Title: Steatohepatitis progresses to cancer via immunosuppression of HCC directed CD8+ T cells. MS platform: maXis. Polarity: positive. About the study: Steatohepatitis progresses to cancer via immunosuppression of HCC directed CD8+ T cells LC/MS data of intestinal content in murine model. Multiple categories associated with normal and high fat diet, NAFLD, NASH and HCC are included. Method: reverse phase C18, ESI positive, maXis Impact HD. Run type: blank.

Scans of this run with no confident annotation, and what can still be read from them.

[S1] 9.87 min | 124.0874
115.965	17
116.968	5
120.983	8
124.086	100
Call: Ion formula C6H10N3+; adduct and structure open. This scan alone may not settle the call.

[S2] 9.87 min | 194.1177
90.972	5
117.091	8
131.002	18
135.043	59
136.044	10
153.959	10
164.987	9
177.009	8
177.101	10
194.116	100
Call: Tentative composition C11H16NO2+.
Peak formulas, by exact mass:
  m/z 117.091 C6H13O2+ (C5H3N lost)
  m/z 135.043 C8H7O2+ (C3H9N lost)
  m/z 194.116 C11H16NO2+ (precursor)

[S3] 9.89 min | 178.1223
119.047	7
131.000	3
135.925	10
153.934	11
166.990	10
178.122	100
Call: Ion formula C11H16NO+; adduct and structure open. This scan alone may not settle the call.

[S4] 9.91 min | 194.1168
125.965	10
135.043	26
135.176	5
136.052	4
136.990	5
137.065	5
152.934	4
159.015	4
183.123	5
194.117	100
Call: Ion formula C11H16NO2+; adduct and structure open. This scan alone may not settle the call.

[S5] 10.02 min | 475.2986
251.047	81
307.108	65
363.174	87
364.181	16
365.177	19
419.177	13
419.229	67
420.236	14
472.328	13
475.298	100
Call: [M+H]+ of C28H43O4P; best candidate, uncertain: bis(2,4-ditert-butylphenyl) hydrogen phosphate, CC(C)(C)c1ccc(OP(=O)(O)Oc2ccc(C(C)(C)C)cc2C(C)(C)C)c(C(C)(C)C)c1. This scan alone may not settle the call.
Structure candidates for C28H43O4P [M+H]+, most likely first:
  0.53 bis(2,4-ditert-butylphenyl) hydrogen phosphate, CC(C)(C)c1ccc(OP(=O)(O)Oc2ccc(C(C)(C)C)cc2C(C)(C)C)c(C(C)(C)C)c1
  0.47 not listed
Peak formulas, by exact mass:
  m/z 307.108 C16H20O4P+ (C12H24 lost)
  m/z 363.174 C20H28O4P+ (C8H16 lost)
  m/z 475.298 C28H44O4P+ (precursor)

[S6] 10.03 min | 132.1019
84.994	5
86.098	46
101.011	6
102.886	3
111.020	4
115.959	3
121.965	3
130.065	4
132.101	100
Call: Likely formula C6H13NO2 ([M+H]+, ion C6H14NO2+). This scan alone may not settle the call.
Structure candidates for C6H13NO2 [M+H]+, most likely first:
  0.16 Leucine, CC(C)CC(N)C(=O)O
  0.03 Isoleucine, CCC(C)C(N)C(=O)O
  0.81 not listed
Peak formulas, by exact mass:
  m/z 86.098 C5H12N+ (CH2O2 lost)
  m/z 132.101 C6H14NO2+ (precursor)

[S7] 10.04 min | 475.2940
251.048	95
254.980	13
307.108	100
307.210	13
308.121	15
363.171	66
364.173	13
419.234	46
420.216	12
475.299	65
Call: Tentative composition C28H44O4P+. This scan alone may not settle the call.
Structure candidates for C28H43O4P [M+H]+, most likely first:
  0.18 CC(C)(C)CC(C)(C)c1ccc(OP(=O)(O)Oc2ccc(C(C)(C)CC(C)(C)C)cc2)cc1
  0.06 bis(2,4-ditert-butylphenyl) hydrogen phosphate, CC(C)(C)c1ccc(OP(=O)(O)Oc2ccc(C(C)(C)C)cc2C(C)(C)C)c(C(C)(C)C)c1
  0.05 2-hexyldecyl diphenyl phosphate, CCCCCCCCC(CCCCCC)COP(=O)(Oc1ccccc1)Oc1ccccc1
  0.04 bis(4-octylphenyl) hydrogen phosphate, CCCCCCCCc1ccc(OP(=O)(O)Oc2ccc(CCCCCCCC)cc2)cc1
  0.67 not listed
Peak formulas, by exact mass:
  m/z 307.108 C16H20O4P+ (C12H24 lost)
  m/z 363.171 C20H28O4P+ (C8H16 lost)
  m/z 419.234 C24H36O4P+ (C4H8 lost)
  m/z 475.299 C28H44O4P+ (precursor)

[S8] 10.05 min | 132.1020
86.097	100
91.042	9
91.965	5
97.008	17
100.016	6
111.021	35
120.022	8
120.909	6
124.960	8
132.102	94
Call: Tentatively Leucine, CC(C)CC(N)C(=O)O or a related isomer (C6H13NO2, [M+H]+). Class: Carboxylic acids and derivatives. This scan alone may not settle the call.
Structure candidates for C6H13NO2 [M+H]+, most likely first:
  0.57 Leucine, CC(C)CC(N)C(=O)O
  0.08 Isoleucine, CCC(C)C(N)C(=O)O
  0.35 not listed
Peak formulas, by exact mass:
  m/z 86.097 C5H12N+ (CH2O2 lost)
  m/z 132.102 C6H14NO2+ (precursor)

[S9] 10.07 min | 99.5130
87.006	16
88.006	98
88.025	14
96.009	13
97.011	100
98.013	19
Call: Not annotated.

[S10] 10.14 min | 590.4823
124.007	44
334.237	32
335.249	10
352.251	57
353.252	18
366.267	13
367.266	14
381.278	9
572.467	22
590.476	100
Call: Likely formula C33H67NO5S ([M+H]+, ion C33H68NO5S+).
Structure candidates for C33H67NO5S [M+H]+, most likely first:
  0.38 2-(hexadecanoylamino)-3-hydroxyheptadecane-1-sulfonic acid, CCCCCCCCCCCCCCCC(=O)NC(CS(=O)(=O)O)C(O)CCCCCCCCCCCCCC
  0.06 3-hydroxy-2-(pentadecanoylamino)octadecane-1-sulfonic acid, CCCCCCCCCCCCCCCC(O)C(CS(=O)(=O)O)NC(=O)CCCCCCCCCCCCCC
  0.56 not listed
Peak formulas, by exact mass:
  m/z 124.007 C2H6NO3S+
  m/z 334.237 C17H36NO3S+
  m/z 352.251 C17H38NO4S+
  m/z 366.267 C18H40NO4S+
  m/z 572.467 C33H66NO4S+ (H2O lost)
  m/z 590.476 C33H68NO5S+ (precursor)

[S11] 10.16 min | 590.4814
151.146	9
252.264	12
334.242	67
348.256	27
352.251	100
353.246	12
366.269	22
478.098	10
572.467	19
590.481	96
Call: Likely formula C33H67NO5S ([M+H]+, ion C33H68NO5S+).
Structure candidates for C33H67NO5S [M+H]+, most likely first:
  0.38 2-(hexadecanoylamino)-3-hydroxyheptadecane-1-sulfonic acid, CCCCCCCCCCCCCCCC(=O)NC(CS(=O)(=O)O)C(O)CCCCCCCCCCCCCC
  0.07 3-hydroxy-2-(pentadecanoylamino)octadecane-1-sulfonic acid, CCCCCCCCCCCCCCCC(O)C(CS(=O)(=O)O)NC(=O)CCCCCCCCCCCCCC
  0.06 CC(C)CCCCCCCCCCCCC(O)C(CS(=O)(=O)O)NC(=O)CCCCCCCCCCCC(C)C
  0.49 not listed
Peak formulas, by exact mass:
  m/z 334.242 C17H36NO3S+
  m/z 348.256 C18H38NO3S+
  m/z 352.251 C17H38NO4S+
  m/z 366.269 C18H40NO4S+
  m/z 572.467 C33H66NO4S+ (H2O lost)
  m/z 590.481 C33H68NO5S+ (precursor)

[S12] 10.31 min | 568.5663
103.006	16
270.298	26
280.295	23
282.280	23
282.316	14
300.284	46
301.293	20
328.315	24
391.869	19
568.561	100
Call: Tentative composition C36H74NO3+. Much of the strong signal is not assigned to this ion.

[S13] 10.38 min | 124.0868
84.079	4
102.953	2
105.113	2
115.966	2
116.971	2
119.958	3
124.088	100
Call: Tentative composition C6H10N3+. This scan alone may not settle the call.

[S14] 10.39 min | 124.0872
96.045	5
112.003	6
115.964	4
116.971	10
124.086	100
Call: Tentative composition C6H10N3+. This scan alone may not settle the call.

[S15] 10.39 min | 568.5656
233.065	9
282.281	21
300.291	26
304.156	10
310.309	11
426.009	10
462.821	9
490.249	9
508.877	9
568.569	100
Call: Tentative composition C36H74NO3+. This scan alone may not settle the call.

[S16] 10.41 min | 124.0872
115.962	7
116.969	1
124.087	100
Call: Tentative composition C6H10N3+. This scan alone may not settle the call.

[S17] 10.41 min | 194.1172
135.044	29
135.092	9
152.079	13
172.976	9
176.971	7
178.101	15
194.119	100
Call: Tentative composition C11H16NO2+.
Peak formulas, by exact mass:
  m/z 135.044 C8H7O2+ (C3H9N lost)
  m/z 194.119 C11H16NO2+ (precursor)

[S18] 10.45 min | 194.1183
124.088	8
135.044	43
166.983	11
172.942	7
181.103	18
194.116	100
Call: Tentative composition C11H16NO2+.
Peak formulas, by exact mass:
  m/z 135.044 C8H7O2+ (C3H9N lost)
  m/z 194.116 C11H16NO2+ (precursor)

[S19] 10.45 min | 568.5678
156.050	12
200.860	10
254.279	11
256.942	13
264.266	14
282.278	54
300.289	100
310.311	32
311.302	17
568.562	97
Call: Tentative composition C36H74NO3+. This scan alone may not settle the call.
Peak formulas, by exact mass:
  m/z 264.266 C18H34N+
  m/z 282.278 C18H36NO+
  m/z 300.289 C18H38NO2+
  m/z 310.311 C20H40NO+
  m/z 568.562 C36H74NO3+ (precursor)

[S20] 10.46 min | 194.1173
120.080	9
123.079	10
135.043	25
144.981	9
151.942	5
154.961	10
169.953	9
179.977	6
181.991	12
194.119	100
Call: Tentative composition C11H16NO2+.

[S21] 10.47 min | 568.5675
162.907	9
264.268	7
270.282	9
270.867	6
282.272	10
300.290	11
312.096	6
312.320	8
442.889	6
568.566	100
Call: Tentative composition C36H74NO3+.

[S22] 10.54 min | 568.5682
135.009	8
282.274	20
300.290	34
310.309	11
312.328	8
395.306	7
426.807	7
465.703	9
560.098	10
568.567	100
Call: Tentative composition C36H74NO3+. This scan alone may not settle the call.

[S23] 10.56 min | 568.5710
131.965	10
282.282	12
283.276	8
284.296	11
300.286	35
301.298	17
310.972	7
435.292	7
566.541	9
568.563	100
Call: Tentative composition C36H74NO3+. This scan alone may not settle the call.

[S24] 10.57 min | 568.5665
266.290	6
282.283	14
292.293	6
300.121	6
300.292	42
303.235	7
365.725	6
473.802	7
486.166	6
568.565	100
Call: Tentative composition C36H74NO3+.

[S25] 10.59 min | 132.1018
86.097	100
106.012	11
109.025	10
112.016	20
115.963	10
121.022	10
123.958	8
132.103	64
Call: Tentatively Leucine, CC(C)CC(N)C(=O)O or a related isomer (C6H13NO2, [M+H]+).
Structure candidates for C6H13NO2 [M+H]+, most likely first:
  0.50 Leucine, CC(C)CC(N)C(=O)O
  0.07 Isoleucine, CCC(C)C(N)C(=O)O
  0.43 not listed
Peak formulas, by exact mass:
  m/z 86.097 C5H12N+ (CH2O2 lost)
  m/z 132.103 C6H14NO2+ (precursor)

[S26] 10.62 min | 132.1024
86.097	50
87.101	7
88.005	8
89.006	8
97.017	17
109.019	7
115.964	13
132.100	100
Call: Neutral losses: CH2O2 to 86.097.

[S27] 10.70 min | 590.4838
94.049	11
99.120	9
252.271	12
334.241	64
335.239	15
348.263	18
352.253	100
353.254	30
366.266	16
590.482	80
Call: Likely formula C33H67NO5S ([M+H]+, ion C33H68NO5S+). This scan alone may not settle the call.
Structure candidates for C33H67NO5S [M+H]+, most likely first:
  0.31 2-(hexadecanoylamino)-3-hydroxyheptadecane-1-sulfonic acid, CCCCCCCCCCCCCCCC(=O)NC(CS(=O)(=O)O)C(O)CCCCCCCCCCCCCC
  0.69 not listed
Peak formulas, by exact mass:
  m/z 94.049 C2H8NO3+
  m/z 252.271 C17H34N+
  m/z 334.241 C17H36NO3S+
  m/z 352.253 C17H38NO4S+
  m/z 366.266 C18H40NO4S+
  m/z 590.482 C33H68NO5S+ (precursor)

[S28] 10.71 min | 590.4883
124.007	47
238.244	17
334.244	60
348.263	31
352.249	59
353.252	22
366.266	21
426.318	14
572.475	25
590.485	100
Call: Tentative composition C33H68NO5S+. This scan alone may not settle the call.

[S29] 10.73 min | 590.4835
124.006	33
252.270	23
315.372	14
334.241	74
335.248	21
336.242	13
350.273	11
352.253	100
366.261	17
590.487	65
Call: Likely formula C33H67NO5S ([M+H]+, ion C33H68NO5S+). Class: Fatty Acyls.
Structure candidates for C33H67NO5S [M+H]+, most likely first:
  0.38 2-(hexadecanoylamino)-3-hydroxyheptadecane-1-sulfonic acid, CCCCCCCCCCCCCCCC(=O)NC(CS(=O)(=O)O)C(O)CCCCCCCCCCCCCC
  0.62 not listed
Peak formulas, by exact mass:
  m/z 124.006 C2H6NO3S+
  m/z 252.270 C17H34N+
  m/z 334.241 C17H36NO3S+
  m/z 350.273 C18H40NO3S+
  m/z 352.253 C17H38NO4S+
  m/z 590.487 C33H68NO5S+ (precursor)

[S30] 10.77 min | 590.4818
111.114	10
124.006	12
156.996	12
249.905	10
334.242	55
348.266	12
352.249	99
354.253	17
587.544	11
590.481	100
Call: Tentative composition C33H68NO5S+.
Structure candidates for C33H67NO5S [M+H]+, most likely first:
  0.19 2-(hexadecanoylamino)-3-hydroxyheptadecane-1-sulfonic acid, CCCCCCCCCCCCCCCC(=O)NC(CS(=O)(=O)O)C(O)CCCCCCCCCCCCCC
  0.81 not listed
Peak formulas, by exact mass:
  m/z 124.006 C2H6NO3S+
  m/z 156.996 C6H5O3S+
  m/z 334.242 C17H36NO3S+
  m/z 352.249 C17H38NO4S+
  m/z 590.481 C33H68NO5S+ (precursor)

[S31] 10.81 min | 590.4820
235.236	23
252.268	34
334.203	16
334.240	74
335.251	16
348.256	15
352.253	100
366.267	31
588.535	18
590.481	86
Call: Likely formula C33H67NO5S ([M+H]+, ion C33H68NO5S+). This scan alone may not settle the call.
Structure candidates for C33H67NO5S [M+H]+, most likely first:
  0.31 2-(hexadecanoylamino)-3-hydroxyheptadecane-1-sulfonic acid, CCCCCCCCCCCCCCCC(=O)NC(CS(=O)(=O)O)C(O)CCCCCCCCCCCCCC
  0.69 not listed
Peak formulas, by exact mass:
  m/z 252.268 C17H34N+
  m/z 334.203 C16H32NO4S+
  m/z 334.240 C17H36NO3S+
  m/z 348.256 C18H38NO3S+
  m/z 352.253 C17H38NO4S+
  m/z 366.267 C18H40NO4S+
  m/z 590.481 C33H68NO5S+ (precursor)

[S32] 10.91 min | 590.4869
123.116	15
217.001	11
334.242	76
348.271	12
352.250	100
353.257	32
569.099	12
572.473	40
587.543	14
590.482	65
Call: Tentative composition C33H68NO5S+. This scan alone may not settle the call.
Structure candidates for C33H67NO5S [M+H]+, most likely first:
  0.14 2-(hexadecanoylamino)-3-hydroxyheptadecane-1-sulfonic acid, CCCCCCCCCCCCCCCC(=O)NC(CS(=O)(=O)O)C(O)CCCCCCCCCCCCCC
  0.86 not listed
Peak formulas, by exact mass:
  m/z 123.116 C9H15+
  m/z 334.242 C17H36NO3S+
  m/z 348.271 C18H38NO5+
  m/z 352.250 C17H38NO4S+
  m/z 572.473 C33H66NO4S+ (H2O lost)
  m/z 590.482 C33H68NO5S+ (precursor)

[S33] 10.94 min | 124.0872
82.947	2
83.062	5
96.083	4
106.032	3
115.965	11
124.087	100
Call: Ion formula C6H10N3+; adduct and structure open. This scan alone may not settle the call.

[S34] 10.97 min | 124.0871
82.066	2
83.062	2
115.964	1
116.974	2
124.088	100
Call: Ion formula C6H10N3+; adduct and structure open. This scan alone may not settle the call.
Peak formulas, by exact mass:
  m/z 82.066 C5H8N+ (CH2N2 lost)
  m/z 83.062 C4H7N2+ (C2H3N lost)
  m/z 124.088 C6H10N3+ (precursor)
